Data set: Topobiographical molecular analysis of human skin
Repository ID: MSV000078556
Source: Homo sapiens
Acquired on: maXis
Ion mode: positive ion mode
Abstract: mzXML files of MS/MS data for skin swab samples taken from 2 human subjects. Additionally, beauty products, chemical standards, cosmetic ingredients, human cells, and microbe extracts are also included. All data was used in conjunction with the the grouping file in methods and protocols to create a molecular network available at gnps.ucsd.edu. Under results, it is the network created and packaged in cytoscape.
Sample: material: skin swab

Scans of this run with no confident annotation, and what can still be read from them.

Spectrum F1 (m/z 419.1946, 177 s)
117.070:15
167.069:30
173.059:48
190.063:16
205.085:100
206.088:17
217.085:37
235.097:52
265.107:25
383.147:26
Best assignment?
Likely metal adduct ion. Confidence 0.56.

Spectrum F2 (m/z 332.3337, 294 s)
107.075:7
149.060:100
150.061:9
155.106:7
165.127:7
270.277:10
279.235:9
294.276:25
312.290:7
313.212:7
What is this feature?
Best ion formula, uncertain: C23H42N+. This scan alone may not settle the call.

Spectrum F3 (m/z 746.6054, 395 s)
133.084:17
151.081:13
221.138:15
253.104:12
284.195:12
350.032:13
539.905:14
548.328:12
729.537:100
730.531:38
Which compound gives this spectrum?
Best ion formula, uncertain: C42H85NO7P+.

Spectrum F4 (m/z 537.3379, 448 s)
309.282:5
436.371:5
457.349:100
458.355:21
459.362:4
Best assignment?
Best ion formula, uncertain: C29H49N2O5S+. Confidence 0.58.
Ranked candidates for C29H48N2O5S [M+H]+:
CCCCCCCCCCCCCCCCCCC1CC(=O)N(c2ccc(NS(C)(=O)=O)c(O)c2)C1=O, p=0.37
other, p=0.63

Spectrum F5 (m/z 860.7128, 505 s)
117.090:100 (C6H13O2+)
173.155:83
176.101:48
176.996:43
185.071:52
231.197:80
331.160:46
331.247:48 (C18H35O5+)
353.215:43
843.639:85
Best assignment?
Tentatively the lipid PC 41:0 (C49H98NO8P, [M+H]+). Confidence 0.53.

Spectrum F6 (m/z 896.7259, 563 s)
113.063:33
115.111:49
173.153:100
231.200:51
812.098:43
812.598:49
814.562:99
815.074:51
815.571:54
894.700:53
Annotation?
Best ion formula, uncertain: C56H98NO7+. This ion alone may not settle the call.
